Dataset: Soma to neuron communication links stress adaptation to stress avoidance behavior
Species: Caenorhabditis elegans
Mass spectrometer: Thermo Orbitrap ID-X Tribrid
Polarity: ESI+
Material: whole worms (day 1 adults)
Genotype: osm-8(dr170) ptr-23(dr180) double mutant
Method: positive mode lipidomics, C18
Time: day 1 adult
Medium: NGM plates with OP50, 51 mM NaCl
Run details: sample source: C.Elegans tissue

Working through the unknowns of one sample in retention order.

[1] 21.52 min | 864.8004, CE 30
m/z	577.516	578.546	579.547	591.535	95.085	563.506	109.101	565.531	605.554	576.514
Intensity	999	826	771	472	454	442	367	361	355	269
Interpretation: C54H106NO6+; most likely C54H102O6 as [M+NH4]+. No structure assigned. The spectrum may be mixed.

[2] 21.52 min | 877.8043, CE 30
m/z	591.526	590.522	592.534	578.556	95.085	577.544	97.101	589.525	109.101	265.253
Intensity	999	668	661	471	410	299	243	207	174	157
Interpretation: The ion is C55H106NO6+. The selected precursor is its M+1 isotope peak. The spectrum may be mixed.

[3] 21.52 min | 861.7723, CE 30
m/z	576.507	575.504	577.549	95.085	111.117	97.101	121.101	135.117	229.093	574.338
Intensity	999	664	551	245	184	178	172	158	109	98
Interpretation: The ion is C54H102NO6+. The selected precursor is its M+1 isotope peak. Confidence 0.96. The spectrum may be mixed.
